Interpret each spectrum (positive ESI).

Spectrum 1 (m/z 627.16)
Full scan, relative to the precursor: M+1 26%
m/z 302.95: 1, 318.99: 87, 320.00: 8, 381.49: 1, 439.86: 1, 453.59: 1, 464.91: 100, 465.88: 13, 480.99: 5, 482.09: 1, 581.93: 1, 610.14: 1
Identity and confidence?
Ion formula probably C27H31O17+. The call may need more than this one scan. Elutes at 29.5 min. CE 35.

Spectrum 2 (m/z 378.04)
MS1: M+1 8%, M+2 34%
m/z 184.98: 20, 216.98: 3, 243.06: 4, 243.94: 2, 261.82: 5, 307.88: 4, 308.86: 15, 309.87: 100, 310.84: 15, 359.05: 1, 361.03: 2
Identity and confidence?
Ion formula probably C15H17Cl3N3O2+. The selected precursor is its M+2 isotope peak. Elutes at 30.2 min. CE 35.

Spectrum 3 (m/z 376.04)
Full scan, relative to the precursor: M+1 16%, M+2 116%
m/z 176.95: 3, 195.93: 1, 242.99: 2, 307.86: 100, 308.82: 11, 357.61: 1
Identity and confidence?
Ion formula probably C15H17Cl3N3O2+. This scan alone may not settle the call. Elutes at 30.2 min. CE 35.

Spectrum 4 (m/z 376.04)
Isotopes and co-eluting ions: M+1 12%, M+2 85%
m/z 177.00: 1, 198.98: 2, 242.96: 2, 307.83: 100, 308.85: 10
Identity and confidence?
Composition C15H17Cl3N3O2+; not identified further. This scan alone may not settle the call. Elutes at 30.3 min. CE 35.

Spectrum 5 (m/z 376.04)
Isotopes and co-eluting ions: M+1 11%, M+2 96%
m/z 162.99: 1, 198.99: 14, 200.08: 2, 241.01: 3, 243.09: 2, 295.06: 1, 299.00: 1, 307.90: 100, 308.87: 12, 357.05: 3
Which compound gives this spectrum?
Composition C15H17Cl3N3O2+; not identified further. This scan alone may not settle the call. Elutes at 30.4 min. CE 35.

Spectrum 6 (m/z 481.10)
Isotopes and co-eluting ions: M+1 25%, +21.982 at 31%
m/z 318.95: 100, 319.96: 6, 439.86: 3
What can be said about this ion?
Ion formula probably C21H21O13+. This scan alone may not settle the call. Elutes at 30.6 min. CE 35.

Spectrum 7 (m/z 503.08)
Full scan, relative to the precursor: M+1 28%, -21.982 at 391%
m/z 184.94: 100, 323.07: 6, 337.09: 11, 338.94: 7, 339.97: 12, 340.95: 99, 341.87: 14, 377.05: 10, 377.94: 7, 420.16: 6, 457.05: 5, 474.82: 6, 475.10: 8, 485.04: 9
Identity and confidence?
Ion formula probably C21H20NaO13+. This ion alone may not settle the call. Elutes at 30.7 min. CE 35.

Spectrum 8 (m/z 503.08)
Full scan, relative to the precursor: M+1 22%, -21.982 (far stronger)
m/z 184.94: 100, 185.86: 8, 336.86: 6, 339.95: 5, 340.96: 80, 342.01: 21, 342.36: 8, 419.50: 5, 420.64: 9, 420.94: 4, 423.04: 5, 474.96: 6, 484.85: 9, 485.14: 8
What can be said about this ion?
Ion formula probably C21H20NaO13+. This ion alone may not settle the call. Elutes at 30.8 min. CE 35.

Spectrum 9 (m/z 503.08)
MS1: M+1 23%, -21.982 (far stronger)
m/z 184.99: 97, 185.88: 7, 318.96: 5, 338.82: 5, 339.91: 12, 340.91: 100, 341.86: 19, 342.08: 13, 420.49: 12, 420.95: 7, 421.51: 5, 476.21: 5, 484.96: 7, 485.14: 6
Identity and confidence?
Ion formula probably C21H20NaO13+. This ion alone may not settle the call. Elutes at 30.9 min. CE 35.

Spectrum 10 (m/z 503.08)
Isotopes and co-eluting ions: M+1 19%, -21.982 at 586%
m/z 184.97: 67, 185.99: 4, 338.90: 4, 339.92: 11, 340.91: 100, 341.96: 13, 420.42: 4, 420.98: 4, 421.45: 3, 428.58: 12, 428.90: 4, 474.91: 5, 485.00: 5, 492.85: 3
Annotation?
Ion formula probably C21H20NaO13+. This ion alone may not settle the call. Elutes at 31.1 min. CE 35.

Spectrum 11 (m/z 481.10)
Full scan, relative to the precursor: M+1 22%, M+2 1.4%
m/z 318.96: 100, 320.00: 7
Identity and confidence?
Ion formula probably C21H21O13+. This scan alone may not settle the call. Elutes at 31.1 min. CE 35.

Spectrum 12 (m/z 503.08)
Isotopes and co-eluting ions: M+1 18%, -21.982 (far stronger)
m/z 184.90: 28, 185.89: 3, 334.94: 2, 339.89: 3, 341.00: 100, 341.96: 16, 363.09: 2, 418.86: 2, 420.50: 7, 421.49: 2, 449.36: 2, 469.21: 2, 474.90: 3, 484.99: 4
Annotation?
Ion formula probably C21H20NaO13+. This ion alone may not settle the call. Elutes at 31.2 min. CE 35.

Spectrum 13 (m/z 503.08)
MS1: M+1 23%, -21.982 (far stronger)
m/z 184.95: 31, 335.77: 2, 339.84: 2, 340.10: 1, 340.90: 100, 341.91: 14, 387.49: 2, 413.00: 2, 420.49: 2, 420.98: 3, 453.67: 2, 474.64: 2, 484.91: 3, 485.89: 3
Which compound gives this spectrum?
Ion formula probably C21H20NaO13+. This ion alone may not settle the call. Elutes at 31.3 min. CE 35.

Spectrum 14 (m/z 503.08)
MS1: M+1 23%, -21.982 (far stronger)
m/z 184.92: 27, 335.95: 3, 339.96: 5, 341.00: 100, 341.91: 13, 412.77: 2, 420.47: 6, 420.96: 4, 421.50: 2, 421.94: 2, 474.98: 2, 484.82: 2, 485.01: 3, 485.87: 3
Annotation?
Ion formula probably C21H20NaO13+. This ion alone may not settle the call. Elutes at 31.4 min. CE 35.

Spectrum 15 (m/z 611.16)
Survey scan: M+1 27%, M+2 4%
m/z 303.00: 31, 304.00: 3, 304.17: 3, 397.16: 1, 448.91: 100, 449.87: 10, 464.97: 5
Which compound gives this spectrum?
Ion formula probably C27H31O16+. This scan alone may not settle the call. Elutes at 31.6 min. CE 35.

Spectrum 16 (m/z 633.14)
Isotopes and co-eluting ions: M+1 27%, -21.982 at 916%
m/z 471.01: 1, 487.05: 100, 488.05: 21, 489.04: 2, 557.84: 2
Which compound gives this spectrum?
Composition C27H30NaO16+; not identified further. This ion alone may not settle the call. Elutes at 31.6 min. CE 35.

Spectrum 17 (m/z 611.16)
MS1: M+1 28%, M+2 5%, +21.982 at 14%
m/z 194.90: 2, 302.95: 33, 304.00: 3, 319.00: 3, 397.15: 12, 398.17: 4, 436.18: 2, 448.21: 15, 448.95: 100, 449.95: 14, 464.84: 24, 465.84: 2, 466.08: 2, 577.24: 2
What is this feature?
Ion formula probably C27H31O16+. This scan alone may not settle the call. Elutes at 31.7 min. CE 35.

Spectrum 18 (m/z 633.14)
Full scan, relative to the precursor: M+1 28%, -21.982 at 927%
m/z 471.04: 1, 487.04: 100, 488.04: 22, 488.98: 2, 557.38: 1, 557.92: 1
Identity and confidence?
Composition C27H30NaO16+; not identified further. This ion alone may not settle the call. Elutes at 31.7 min. CE 35.

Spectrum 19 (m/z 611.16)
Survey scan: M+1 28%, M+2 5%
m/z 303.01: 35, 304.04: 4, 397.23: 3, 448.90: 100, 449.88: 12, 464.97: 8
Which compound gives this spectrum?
Ion formula probably C27H31O16+. This scan alone may not settle the call. Elutes at 31.8 min. CE 35.

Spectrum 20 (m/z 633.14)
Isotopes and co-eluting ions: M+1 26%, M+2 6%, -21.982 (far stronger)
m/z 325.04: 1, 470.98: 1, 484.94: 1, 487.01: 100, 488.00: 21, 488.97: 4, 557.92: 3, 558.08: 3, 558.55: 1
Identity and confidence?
Ion formula probably C27H30NaO16+. This ion alone may not settle the call. Elutes at 31.8 min. CE 35.

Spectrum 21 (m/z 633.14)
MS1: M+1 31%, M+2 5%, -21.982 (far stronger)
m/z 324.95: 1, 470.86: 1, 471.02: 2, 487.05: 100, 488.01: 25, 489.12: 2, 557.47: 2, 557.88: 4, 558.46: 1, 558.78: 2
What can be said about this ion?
[M+Na]+ of C27H30O16; a weak lead is 3-Glu-7-Rha Quercetin (NMR), CC1OC(Oc2cc(O)c3c(=O)c(OC4OC(CO)C(O)C(O)C4O)c(-c4ccc(O)c(O)c4)oc3c2)C(O)C(O)C1O or something close to it. Likely class: Flavonoids. This ion alone may not settle the call. Elutes at 31.9 min. CE 35.

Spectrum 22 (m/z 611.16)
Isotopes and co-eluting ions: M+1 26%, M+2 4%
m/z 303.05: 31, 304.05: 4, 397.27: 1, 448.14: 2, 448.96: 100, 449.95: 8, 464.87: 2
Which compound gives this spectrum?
Ion formula probably C27H31O16+. This scan alone may not settle the call. Elutes at 32.0 min. CE 35.

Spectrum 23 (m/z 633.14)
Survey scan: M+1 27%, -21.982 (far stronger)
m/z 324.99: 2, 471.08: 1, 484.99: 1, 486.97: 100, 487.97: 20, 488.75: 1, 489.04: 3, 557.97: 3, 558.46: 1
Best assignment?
Ion formula probably C27H30NaO16+. This ion alone may not settle the call. Elutes at 32.0 min. CE 35.

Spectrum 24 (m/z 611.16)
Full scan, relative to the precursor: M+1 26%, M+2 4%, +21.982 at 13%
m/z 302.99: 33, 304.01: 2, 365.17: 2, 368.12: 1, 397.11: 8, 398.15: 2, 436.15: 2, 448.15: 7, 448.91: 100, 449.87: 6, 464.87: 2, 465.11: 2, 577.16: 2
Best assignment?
Ion formula probably C27H31O16+. This scan alone may not settle the call. Elutes at 32.1 min. CE 35.

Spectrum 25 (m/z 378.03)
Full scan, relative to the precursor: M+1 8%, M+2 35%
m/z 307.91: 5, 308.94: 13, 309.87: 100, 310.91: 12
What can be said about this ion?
Ion formula probably C15H17Cl3N3O2+. The selected precursor is its M+2 isotope peak. Elutes at 32.1 min. CE 35.

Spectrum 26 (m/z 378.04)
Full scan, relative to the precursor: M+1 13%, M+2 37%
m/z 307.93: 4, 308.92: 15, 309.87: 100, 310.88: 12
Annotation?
Ion formula probably C15H17Cl3N3O2+. The selected precursor is its M+2 isotope peak. Elutes at 32.2 min. CE 35.

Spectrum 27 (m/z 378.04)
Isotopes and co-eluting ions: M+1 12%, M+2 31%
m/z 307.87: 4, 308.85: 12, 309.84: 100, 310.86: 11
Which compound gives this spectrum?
Ion formula probably C15H17Cl3N3O2+. The selected precursor is its M+2 isotope peak. Elutes at 32.3 min. CE 35.

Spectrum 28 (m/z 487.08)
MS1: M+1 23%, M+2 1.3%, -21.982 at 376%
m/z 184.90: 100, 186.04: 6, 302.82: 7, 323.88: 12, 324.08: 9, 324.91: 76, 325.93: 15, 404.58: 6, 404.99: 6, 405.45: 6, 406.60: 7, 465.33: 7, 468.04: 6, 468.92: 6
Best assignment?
Ion formula probably C21H20NaO12+. This ion alone may not settle the call. Elutes at 32.5 min. CE 35.

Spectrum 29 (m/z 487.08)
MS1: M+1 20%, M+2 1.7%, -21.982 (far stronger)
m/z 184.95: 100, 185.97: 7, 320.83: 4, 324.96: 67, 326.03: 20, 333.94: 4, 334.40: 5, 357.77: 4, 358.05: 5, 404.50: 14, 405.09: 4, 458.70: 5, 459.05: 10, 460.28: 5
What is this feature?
Ion formula probably C21H20NaO12+. This ion alone may not settle the call. Elutes at 32.7 min. CE 35.

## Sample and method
Species named by the depositors: Lotus japonicus
Acquired on: LTQ-FT (Thermo Fisher Scientific)
Sample metadata: organism: Lotus japonicus; ecotype: B-129; tissue: stem
Title: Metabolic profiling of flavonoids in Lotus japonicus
